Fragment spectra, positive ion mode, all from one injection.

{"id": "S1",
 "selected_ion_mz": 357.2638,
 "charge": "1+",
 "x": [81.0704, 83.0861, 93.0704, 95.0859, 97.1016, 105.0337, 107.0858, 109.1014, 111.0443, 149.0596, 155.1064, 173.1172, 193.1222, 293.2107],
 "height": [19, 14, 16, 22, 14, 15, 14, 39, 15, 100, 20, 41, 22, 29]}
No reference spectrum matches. Formula: undetermined. Fragments with one fitting formula: 111.0443 C6H7O2+, 109.1014 C8H13+, 107.0858 C8H11+, 97.1016 C7H13+, 95.0859 C7H11+, 93.0704 C7H9+, 83.0861 C6H11+, 81.0704 C6H9+. Observed at 5.0 min.

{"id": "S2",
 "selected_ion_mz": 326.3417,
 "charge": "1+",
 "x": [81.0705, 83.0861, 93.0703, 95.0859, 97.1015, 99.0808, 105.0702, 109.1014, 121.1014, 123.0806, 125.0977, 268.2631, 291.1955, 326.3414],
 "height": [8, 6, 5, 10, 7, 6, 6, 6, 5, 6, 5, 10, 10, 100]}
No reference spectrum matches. Formula: undetermined. Fragments with one fitting formula: 123.0806 C8H11O+, 121.1014 C9H13+, 109.1014 C8H13+, 105.0702 C8H9+, 99.0808 C6H11O+, 97.1015 C7H13+, 95.0859 C7H11+, 93.0703 C7H9+, 83.0861 C6H11+, 81.0705 C6H9+. Observed at 5.1 min.

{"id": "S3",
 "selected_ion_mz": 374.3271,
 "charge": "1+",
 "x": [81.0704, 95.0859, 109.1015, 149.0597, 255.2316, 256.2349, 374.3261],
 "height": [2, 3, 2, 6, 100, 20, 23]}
Likely bis(2-hydroxyethyl)-methyl-(2-tetradecanoyloxyethyl)azanium, CCCCCCCCCCCCCC(=O)OCC[N+](C)(CCO)CCO or a close isomer (C21H44NO4, [M]+). Estimated probability 0.73. Observed at 5.1 min.
Ranked candidates for C21H44NO4 [M]+: bis(2-hydroxyethyl)-methyl-(2-tetradecanoyloxyethyl)azanium, CCCCCCCCCCCCCC(=O)OCC[N+](C)(CCO)CCO 73% | not listed 27%
Annotated peaks: 255.2316 C16H31O2+ (loss of C5H13NO2) | 374.3261 C21H44NO4+ precursor

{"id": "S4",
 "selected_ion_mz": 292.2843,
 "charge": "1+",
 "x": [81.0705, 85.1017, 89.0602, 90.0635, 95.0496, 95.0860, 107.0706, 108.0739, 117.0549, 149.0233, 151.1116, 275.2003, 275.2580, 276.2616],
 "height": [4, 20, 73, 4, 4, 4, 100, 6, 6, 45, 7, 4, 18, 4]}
[M+NH4]+ of C16H34O3; a weak lead is 2-(2-dodecoxyethoxy)ethanol, CCCCCCCCCCCCOCCOCCO or something close to it. Estimated probability 0.50. Observed at 5.3 min.
Ranked candidates for C16H34O3 [M+NH4]+: 2-(2-dodecoxyethoxy)ethanol, CCCCCCCCCCCCOCCOCCO 50% | 2-[2-(10-methylundecoxy)ethoxy]ethanol, CC(C)CCCCCCCCCOCCOCCO 4% | 2-[2-(9-methylundecoxy)ethoxy]ethanol, CCC(C)CCCCCCCCOCCOCCO 3% | not listed 43%
Annotated peaks: 81.0705 C6H9+ | 85.1017 C6H13+ | 95.0860 C7H11+ (loss of C9H27NO3) | 107.0706 C4H11O3+ (loss of C12H27N) | 275.2580 C16H35O3+ (loss of NH3)

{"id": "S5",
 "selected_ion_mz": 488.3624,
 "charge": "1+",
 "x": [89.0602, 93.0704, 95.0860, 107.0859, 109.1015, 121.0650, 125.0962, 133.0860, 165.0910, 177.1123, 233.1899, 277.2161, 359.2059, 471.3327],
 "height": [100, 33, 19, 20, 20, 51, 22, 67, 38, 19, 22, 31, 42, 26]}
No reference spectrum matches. Formula: undetermined. Fragments with one fitting formula: 133.0860 C6H13O3+, 125.0962 C8H13O+, 121.0650 C8H9O+, 109.1015 C8H13+, 107.0859 C8H11+, 95.0860 C7H11+, 93.0704 C7H9+, 89.0602 C4H9O2+. Often a marker: 133.0860 (polyethylene glycol unit), 89.0602 (polyethylene glycol unit); isomers are possible. Observed at 5.3 min.

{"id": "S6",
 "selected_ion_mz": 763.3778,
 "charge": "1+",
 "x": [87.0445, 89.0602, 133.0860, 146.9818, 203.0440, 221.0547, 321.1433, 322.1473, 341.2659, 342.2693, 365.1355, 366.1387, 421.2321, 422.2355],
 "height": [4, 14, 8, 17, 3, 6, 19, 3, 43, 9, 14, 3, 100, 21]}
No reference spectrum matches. Formula: undetermined. Fragments with one fitting formula: 133.0860 C6H13O3+, 89.0602 C4H9O2+. Observed at 5.4 min.

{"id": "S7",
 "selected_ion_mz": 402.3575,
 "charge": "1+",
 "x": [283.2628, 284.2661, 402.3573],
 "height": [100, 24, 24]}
Likely 2-hexadecanoyloxyethyl-bis(2-hydroxyethyl)-methylazanium, CCCCCCCCCCCCCCCC(=O)OCC[N+](C)(CCO)CCO or a close isomer (C23H48NO4, [M]+). Estimated probability 0.70. Observed at 5.4 min.
Ranked candidates: 2-hexadecanoyloxyethyl-bis(2-hydroxyethyl)-methylazanium, CCCCCCCCCCCCCCCC(=O)OCC[N+](C)(CCO)CCO as [M]+ 70% | 2-[2-[2-(methylamino)ethoxy]ethoxy]ethyl hexadecanoate, CCCCCCCCCCCCCCCC(=O)OCCOCCOCCNC as [M+H]+ 3% | not listed 27%
Annotated peaks: 283.2628 C18H35O2+ (loss of C5H13NO2) | 402.3573 C23H48NO4+ precursor

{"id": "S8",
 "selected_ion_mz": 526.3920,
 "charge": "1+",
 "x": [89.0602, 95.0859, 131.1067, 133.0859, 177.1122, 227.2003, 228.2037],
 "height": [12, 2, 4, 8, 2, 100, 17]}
[M+NH4]+ of C26H52O9; a weak lead is CCCCCCCCCCCC(=O)OCCOCCOCCOCCOCCOCCOCCO or something close to it. Estimated probability 0.67. Observed at 5.4 min.
Ranked candidates for C26H52O9 [M+NH4]+: CCCCCCCCCCCC(=O)OCCOCCOCCOCCOCCOCCOCCO 67% | not listed 33%
Annotated peaks: 89.0602 C4H9O2+ | 131.1067 C7H15O2+ | 133.0859 C6H13O3+ | 227.2003 C14H27O2+

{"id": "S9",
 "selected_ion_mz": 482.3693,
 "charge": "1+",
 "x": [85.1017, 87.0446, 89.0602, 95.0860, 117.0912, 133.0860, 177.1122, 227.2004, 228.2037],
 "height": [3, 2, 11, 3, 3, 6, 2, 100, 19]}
Likely CCCCCCCCCCCC(=O)OCCOCCOCCOCCOCCOCCO or a close isomer (C24H48O8, [M+NH4]+). Estimated probability 0.75. Observed at 5.4 min.
Ranked candidates for C24H48O8 [M+NH4]+: CCCCCCCCCCCC(=O)OCCOCCOCCOCCOCCOCCO 75% | not listed 25%
Annotated peaks: 89.0602 C4H9O2+ | 133.0860 C6H13O3+ | 227.2004 C14H27O2+

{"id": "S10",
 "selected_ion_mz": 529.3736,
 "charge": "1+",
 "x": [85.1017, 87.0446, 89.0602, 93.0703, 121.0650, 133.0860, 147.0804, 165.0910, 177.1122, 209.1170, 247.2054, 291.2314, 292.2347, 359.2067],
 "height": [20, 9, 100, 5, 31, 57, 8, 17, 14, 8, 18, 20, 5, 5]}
Ion C29H53O8+, likely [M+H]+ of C29H52O8; structure open. Estimated probability 0.99. Observed at 5.4 min.
Ranked candidates for C29H52O8 [M+H]+: CCCCCCCCCc1ccc(OCCOCCOCCOCCOCCOCCOCCO)cc1 22% | CCCCCCC(C)(C)c1ccc(OCCOCCOCCOCCOCCOCCOCCO)cc1 15% | not listed 63%
Annotated peaks: 85.1017 C6H13+ | 87.0446 C4H7O2+ | 93.0703 C7H9+ | 121.0650 C8H9O+ | 147.0804 C10H11O+ | 165.0910 C10H13O2+ | 209.1170 C12H17O3+ | 247.2054 C17H27O+ | 291.2314 C19H31O2+ | 359.2067 C18H31O7+ (loss of C11H22O)

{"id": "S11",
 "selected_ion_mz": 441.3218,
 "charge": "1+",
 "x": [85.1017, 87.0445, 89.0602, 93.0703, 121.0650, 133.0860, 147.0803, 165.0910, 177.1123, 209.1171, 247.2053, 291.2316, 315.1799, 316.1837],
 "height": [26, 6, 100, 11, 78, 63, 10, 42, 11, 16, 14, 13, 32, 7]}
[M+H]+ of C25H44O6; a weak lead is CCCCCCCCCc1ccc(OCCOCCOCCOCCOCCO)cc1 or something close to it. Estimated probability 0.51. Observed at 5.5 min.
Ranked candidates for C25H44O6 [M+H]+: CCCCCCC(C)(C)c1ccc(OCCOCCOCCOCCOCCO)cc1 23% | CCCCCCCCCc1ccc(OCCOCCOCCOCCOCCO)cc1 22% | not listed 55%
Annotated peaks: 85.1017 C6H13+ | 87.0445 C4H7O2+ | 93.0703 C7H9+ | 121.0650 C8H9O+ | 147.0803 C10H11O+ | 165.0910 C10H13O2+ | 209.1171 C12H17O3+ | 247.2053 C17H27O+ (loss of C8H18O5) | 291.2316 C19H31O2+ (loss of C6H14O4) | 315.1799 C16H27O6+ (loss of C9H18)

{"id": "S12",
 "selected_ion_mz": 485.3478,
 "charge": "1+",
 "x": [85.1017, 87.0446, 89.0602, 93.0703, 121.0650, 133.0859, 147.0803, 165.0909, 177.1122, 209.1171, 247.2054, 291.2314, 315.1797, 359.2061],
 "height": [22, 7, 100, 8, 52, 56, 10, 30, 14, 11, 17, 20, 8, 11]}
[M+H]+ of C27H48O7; a weak lead is CCCCCCCCCc1ccc(OCCOCCOCCOCCOCCOCCO)cc1 or something close to it. Likely class: Benzene and substituted derivatives. Estimated probability 0.51. Observed at 5.5 min.
Ranked candidates for C27H48O7 [M+H]+: CCCCCCCCCc1ccc(OCCOCCOCCOCCOCCOCCO)cc1 12% | CCCCCCC(C)(C)c1ccc(OCCOCCOCCOCCOCCOCCO)cc1 12% | not listed 76%
Annotated peaks: 85.1017 C6H13+ | 87.0446 C4H7O2+ | 93.0703 C7H9+ | 121.0650 C8H9O+ | 147.0803 C10H11O+ | 165.0909 C10H13O2+ | 209.1171 C12H17O3+ | 247.2054 C17H27O+ | 291.2314 C19H31O2+ (loss of C8H18O5) | 315.1797 C16H27O6+ (loss of C11H22O) | 359.2061 C18H31O7+ (loss of C9H18)

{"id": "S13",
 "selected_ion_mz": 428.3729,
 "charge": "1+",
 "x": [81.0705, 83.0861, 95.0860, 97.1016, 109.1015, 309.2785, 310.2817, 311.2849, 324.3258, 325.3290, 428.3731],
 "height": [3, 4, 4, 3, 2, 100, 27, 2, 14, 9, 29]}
[M]+ of C25H50NO4; a weak lead is CCCCCCCCC=CCCCCCCCC(=O)OCC[N+](C)(CCO)CCO or something close to it. Estimated probability 0.57. Observed at 5.5 min.
Ranked candidates for C25H50NO4 [M]+: CCCCCCCCC=CCCCCCCCC(=O)OCC[N+](C)(CCO)CCO 57% | not listed 43%
Annotated peaks: 83.0861 C6H11+ | 309.2785 C20H37O2+ (loss of C5H13NO2) | 324.3258 C21H42NO+ (loss of C4H8O3) | 428.3731 C25H50NO4+ precursor

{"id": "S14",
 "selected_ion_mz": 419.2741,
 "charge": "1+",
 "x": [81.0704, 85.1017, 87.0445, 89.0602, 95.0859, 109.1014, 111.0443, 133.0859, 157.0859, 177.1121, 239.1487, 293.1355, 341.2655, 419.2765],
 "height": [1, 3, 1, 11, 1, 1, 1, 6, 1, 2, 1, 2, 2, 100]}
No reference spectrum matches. Tentative formulas, best first: C20H39N2O7+ (score 0.18, explains 81%). Fragments with one fitting formula: 133.0859 C6H13O3+, 111.0443 C6H7O2+, 109.1014 C8H13+, 95.0859 C7H11+, 89.0602 C4H9O2+, 87.0445 C4H7O2+, 85.1017 C6H13+, 81.0704 C6H9+. Often a marker: 133.0859 (polyethylene glycol unit), 89.0602 (polyethylene glycol unit); isomers are possible. Observed at 5.5 min.

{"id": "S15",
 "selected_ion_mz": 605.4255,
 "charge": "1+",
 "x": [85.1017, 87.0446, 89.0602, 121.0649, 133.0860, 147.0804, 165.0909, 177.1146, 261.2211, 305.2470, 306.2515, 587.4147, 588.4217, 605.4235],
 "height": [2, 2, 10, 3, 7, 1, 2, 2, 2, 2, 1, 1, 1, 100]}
Ion C30H62NaO10+, likely [M+Na]+ of C30H62O10; structure open. Another ion of the same compound would help confirm this. Estimated probability 0.89. Observed at 5.5 min.
Annotated peaks: 85.1017 C6H13+ | 87.0446 C4H7O2+ | 89.0602 C4H9O2+ | 121.0649 C8H9O+ | 133.0860 C6H13O3+ | 147.0804 C10H11O+ | 165.0909 C10H13O2+ | 261.2211 C18H29O+ | 305.2470 C20H33O2+ | 587.4147 C30H60NaO9+ (loss of H2O) | 605.4235 C30H62NaO10+ precursor

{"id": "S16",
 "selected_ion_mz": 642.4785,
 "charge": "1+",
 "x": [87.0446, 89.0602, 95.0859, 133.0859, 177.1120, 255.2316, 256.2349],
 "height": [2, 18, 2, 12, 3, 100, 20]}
[M+NH4]+ of C32H64O11; a weak lead is CCCCCCCCCCCCCC(=O)OCCOCCOCCOCCOCCOCCOCCOCCOCCO or something close to it. Estimated probability 0.69. Observed at 5.6 min.
Ranked candidates for C32H64O11 [M+NH4]+: CCCCCCCCCCCCCC(=O)OCCOCCOCCOCCOCCOCCOCCOCCOCCO 69% | not listed 31%
Annotated peaks: 89.0602 C4H9O2+ | 133.0859 C6H13O3+ | 255.2316 C16H31O2+

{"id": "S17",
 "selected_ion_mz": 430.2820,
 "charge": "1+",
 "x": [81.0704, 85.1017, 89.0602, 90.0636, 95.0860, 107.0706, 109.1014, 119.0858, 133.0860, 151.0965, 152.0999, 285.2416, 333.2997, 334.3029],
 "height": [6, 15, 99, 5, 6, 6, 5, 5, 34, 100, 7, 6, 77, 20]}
[M+NH4]+ of C19H40O7S; a weak lead is 2-[2-(2-tridecoxyethoxy)ethoxy]ethyl hydrogen sulfate, CCCCCCCCCCCCCOCCOCCOCCOS(=O)(=O)O or something close to it. This scan alone may not settle the call. Estimated probability 0.60. Observed at 5.6 min.
Ranked candidates for C19H40O7S [M+NH4]+: 2-[2-(2-tridecoxyethoxy)ethoxy]ethyl hydrogen sulfate, CCCCCCCCCCCCCOCCOCCOCCOS(=O)(=O)O 60% | not listed 40%
Annotated peaks: 81.0704 C6H9+ | 85.1017 C6H13+ | 89.0602 C4H9O2+ | 95.0860 C7H11+ | 107.0706 C4H11O3+ | 109.1014 C8H13+ | 119.0858 C9H11+ | 133.0860 C6H13O3+ | 151.0965 C6H15O4+ | 285.2416 C17H33O3+ (loss of C2H11NO4S) | 333.2997 C19H41O4+ (loss of H3NO3S)

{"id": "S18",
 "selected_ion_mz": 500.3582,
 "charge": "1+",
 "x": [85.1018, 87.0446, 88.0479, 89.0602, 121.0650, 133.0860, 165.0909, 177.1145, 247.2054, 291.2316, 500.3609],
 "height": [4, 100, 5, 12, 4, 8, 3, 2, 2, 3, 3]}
Ion C27H50NO7+, likely [M+NH4]+ of C27H46O7; structure open. Estimated probability 0.70. Observed at 5.7 min.
Ranked candidates for C27H46O7 [M+NH4]+: CCCCCCCCCc1ccc(OCCOCCOCCOCCOCCOC(C)=O)cc1 23% | not listed 77%
Annotated peaks: 85.1018 C6H13+ | 87.0446 C4H7O2+ | 500.3609 C27H50NO7+ precursor

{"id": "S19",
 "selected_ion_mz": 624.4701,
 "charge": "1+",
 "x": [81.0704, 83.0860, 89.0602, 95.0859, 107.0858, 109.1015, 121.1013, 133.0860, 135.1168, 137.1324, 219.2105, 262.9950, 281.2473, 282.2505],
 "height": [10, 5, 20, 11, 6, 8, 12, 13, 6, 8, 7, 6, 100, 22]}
Ion C32H66NO10+, likely [M+NH4]+ of C32H62O10; structure open. Estimated probability 0.80. Observed at 5.7 min.
Ranked candidates for C32H62O10 [M+NH4]+: CCCCCCC=CCCCCCCCC(=O)OCCOCCOCCOCCOCCOCCOCCOCCO (in silico) 20% | not listed 80%
Annotated peaks: 81.0704 C6H9+ | 83.0860 C6H11+ | 89.0602 C4H9O2+ | 95.0859 C7H11+ | 107.0858 C8H11+ | 109.1015 C8H13+ | 121.1013 C9H13+ | 133.0860 C6H13O3+ | 135.1168 C10H15+ | 137.1324 C10H17+ | 219.2105 C16H27+ | 281.2473 C18H33O2+

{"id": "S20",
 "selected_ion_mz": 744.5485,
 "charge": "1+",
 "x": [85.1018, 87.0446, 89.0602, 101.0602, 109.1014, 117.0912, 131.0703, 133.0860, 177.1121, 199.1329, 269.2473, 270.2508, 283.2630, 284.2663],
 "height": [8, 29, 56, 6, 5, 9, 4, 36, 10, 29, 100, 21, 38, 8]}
Ion C37H78NO13+, likely [M+NH4]+ of C37H74O13; structure open. Estimated probability 0.86. Observed at 5.7 min.
Ranked candidates for C37H74O13 [M+NH4]+: CCCCCCCCCCCCCCC(=O)OCCOCCOCCOCCOCCOCCOCCOCCOCCOCCOCCO (in silico) 19% | not listed 81%
Annotated peaks: 85.1018 C6H13+ | 87.0446 C4H7O2+ | 89.0602 C4H9O2+ | 101.0602 C5H9O2+ | 109.1014 C8H13+ | 117.0912 C6H13O2+ | 133.0860 C6H13O3+ | 177.1121 C8H17O4+ | 199.1329 C11H19O3+ | 269.2473 C17H33O2+ | 283.2630 C18H35O2+

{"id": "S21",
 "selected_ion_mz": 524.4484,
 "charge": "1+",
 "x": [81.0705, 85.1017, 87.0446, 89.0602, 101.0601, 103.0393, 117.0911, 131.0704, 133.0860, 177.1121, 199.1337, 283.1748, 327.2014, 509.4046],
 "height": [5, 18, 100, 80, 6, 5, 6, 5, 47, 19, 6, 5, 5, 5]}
Ion C28H62NO7+, likely [M+NH4]+ of C28H58O7; structure open. Estimated probability 0.82. Observed at 5.8 min.
Ranked candidates for C28H58O7 [M+NH4]+: CCCCCCCCCCCCCCCCOCCOCCOCCOCCOCCOCCO 50% | not listed 50%
Annotated peaks: 81.0705 C6H9+ | 85.1017 C6H13+ | 87.0446 C4H7O2+ | 101.0601 C5H9O2+ | 103.0393 C4H7O3+ | 117.0911 C6H13O2+ | 131.0704 C6H11O3+ | 199.1337 C11H19O3+ | 283.1748 C12H27O7+

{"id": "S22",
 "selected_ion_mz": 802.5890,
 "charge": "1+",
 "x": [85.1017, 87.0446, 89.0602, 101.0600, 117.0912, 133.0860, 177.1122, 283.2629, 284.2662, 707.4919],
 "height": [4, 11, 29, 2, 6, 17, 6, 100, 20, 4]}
Likely CCCCCCCCCCCCCCCC(=O)OCCOCCOCCOCCOCCOCCOCCOCCOCCOCCOCCOCCO or a close isomer (C40H80O14, [M+NH4]+). Estimated probability 0.72. Observed at 5.8 min.
Ranked candidates for C40H80O14 [M+NH4]+: CCCCCCCCCCCCCCCC(=O)OCCOCCOCCOCCOCCOCCOCCOCCOCCOCCOCCOCCO 72% | not listed 28%
Annotated peaks: 85.1017 C6H13+ | 87.0446 C4H7O2+ | 89.0602 C4H9O2+ | 117.0912 C6H13O2+ | 133.0860 C6H13O3+ | 177.1122 C8H17O4+ | 283.2629 C18H35O2+

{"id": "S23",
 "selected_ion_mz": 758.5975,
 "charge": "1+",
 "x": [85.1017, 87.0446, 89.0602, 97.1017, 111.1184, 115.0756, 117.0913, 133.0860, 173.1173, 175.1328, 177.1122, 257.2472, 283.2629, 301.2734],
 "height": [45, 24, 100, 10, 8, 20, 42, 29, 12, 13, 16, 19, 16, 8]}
[M+NH4]+ of C39H80O12; a weak lead is CCCCCCCCCCCCCCCCCOCCOCCOCCOCCOCCOCCOCCOCCOCCOCCOCCO or something close to it. Estimated probability 0.52. Observed at 5.9 min.
Annotated peaks: 85.1017 C6H13+ | 87.0446 C4H7O2+ | 89.0602 C4H9O2+ | 97.1017 C7H13+ | 115.0756 C6H11O2+ | 117.0913 C6H13O2+ | 133.0860 C6H13O3+ | 173.1173 C9H17O3+ | 175.1328 C9H19O3+ | 177.1122 C8H17O4+ | 257.2472 C16H33O2+ | 283.2629 C18H35O2+ | 301.2734 C18H37O3+

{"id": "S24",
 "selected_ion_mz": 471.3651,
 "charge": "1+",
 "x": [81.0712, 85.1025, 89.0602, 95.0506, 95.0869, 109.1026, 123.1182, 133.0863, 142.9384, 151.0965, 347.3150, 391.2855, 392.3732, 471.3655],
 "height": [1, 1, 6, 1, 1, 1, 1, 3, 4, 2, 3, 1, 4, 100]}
Composition C25H52NaO6+; not identified further. Another ion of the same compound would help confirm this. Observed at 5.9 min.

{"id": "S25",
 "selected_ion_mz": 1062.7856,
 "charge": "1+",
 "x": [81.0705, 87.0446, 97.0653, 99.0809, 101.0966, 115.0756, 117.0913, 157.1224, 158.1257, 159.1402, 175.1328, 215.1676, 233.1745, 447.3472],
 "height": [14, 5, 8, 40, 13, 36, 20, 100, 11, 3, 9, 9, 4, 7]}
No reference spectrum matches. Formula: undetermined. Fragments with one fitting formula: 157.1224 C9H17O2+, 117.0913 C6H13O2+, 115.0756 C6H11O2+, 101.0966 C6H13O+, 99.0809 C6H11O+, 97.0653 C6H9O+, 81.0705 C6H9+. Observed at 5.9 min.

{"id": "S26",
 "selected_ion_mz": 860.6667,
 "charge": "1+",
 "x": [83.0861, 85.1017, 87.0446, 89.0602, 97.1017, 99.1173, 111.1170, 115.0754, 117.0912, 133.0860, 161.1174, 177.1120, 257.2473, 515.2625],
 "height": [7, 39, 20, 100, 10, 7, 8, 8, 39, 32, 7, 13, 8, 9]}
[M+NH4]+ of C44H90O14; a weak lead is CCCCCCCCCCCCCCCCCCOCCOCCOCCOCCOCCOCCOCCOCCOCCOCCOCCOCCOCCO or something close to it. Estimated probability 0.52. Observed at 6.0 min.
Annotated peaks: 83.0861 C6H11+ | 85.1017 C6H13+ | 87.0446 C4H7O2+ | 89.0602 C4H9O2+ | 97.1017 C7H13+ | 99.1173 C7H15+ | 111.1170 C8H15+ | 115.0754 C6H11O2+ | 117.0912 C6H13O2+ | 133.0860 C6H13O3+ | 161.1174 C8H17O3+ | 177.1120 C8H17O4+ | 257.2473 C16H33O2+

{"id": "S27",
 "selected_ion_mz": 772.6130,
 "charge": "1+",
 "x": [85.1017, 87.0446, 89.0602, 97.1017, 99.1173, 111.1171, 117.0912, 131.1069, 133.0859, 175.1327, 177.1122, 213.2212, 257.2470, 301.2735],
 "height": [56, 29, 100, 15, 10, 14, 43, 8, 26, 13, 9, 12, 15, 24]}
[M+NH4]+ of C40H82O12; a weak lead is CCCCCCCCCCCCCCCCCCOCCOCCOCCOCCOCCOCCOCCOCCOCCOCCOCCO or something close to it. Estimated probability 0.52. Observed at 6.0 min.
Annotated peaks: 85.1017 C6H13+ | 87.0446 C4H7O2+ | 89.0602 C4H9O2+ | 97.1017 C7H13+ | 99.1173 C7H15+ | 111.1171 C8H15+ | 117.0912 C6H13O2+ | 131.1069 C7H15O2+ | 133.0859 C6H13O3+ | 175.1327 C9H19O3+ | 177.1122 C8H17O4+ | 213.2212 C14H29O+ | 257.2470 C16H33O2+ | 301.2735 C18H37O3+

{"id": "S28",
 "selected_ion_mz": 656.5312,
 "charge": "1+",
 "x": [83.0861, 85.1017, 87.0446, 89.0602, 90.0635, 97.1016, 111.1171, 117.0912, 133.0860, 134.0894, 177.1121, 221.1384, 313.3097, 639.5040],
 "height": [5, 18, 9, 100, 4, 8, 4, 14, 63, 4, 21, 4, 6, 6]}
[M+NH4]+ of C34H70O10; a weak lead is CCCCCCCCCCCCCCCCOCCOCCOCCOCCOCCOCCOCCOCCOCCO or something close to it. Estimated probability 0.66. Observed at 6.0 min.
Ranked candidates for C34H70O10 [M+NH4]+: CCCCCCCCCCCCCCCCOCCOCCOCCOCCOCCOCCOCCOCCOCCO 66% | not listed 34%
Annotated peaks: 83.0861 C6H11+ | 85.1017 C6H13+ | 87.0446 C4H7O2+ | 97.1016 C7H13+ | 117.0912 C6H13O2+ | 313.3097 C20H41O2+ | 639.5040 C34H71O10+ (loss of NH3)

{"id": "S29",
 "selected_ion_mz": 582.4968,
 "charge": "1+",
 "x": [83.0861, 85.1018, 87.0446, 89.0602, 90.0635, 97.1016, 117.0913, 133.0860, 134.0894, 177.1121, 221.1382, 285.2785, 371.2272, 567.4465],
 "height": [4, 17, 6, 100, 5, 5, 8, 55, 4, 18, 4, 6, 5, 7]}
Ion C31H68NO8+, likely [M+NH4]+ of C31H64O8; structure open. Estimated probability 0.77. Observed at 6.0 min.
Ranked candidates for C31H64O8 [M+NH4]+: CCCCCCCCCCCCCCCCCOCCOCCOCCOCCOCCOCCOCCO 46% | not listed 54%
Annotated peaks: 83.0861 C6H11+ | 85.1018 C6H13+ | 87.0446 C4H7O2+ | 97.1016 C7H13+ | 117.0913 C6H13O2+ | 285.2785 C18H37O2+

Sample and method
Organism or sample type: Homo sapiens
Instrument: Q Exactive
Preparation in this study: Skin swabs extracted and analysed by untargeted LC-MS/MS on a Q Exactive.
Material: skin swab
Title: MS Person Group 2
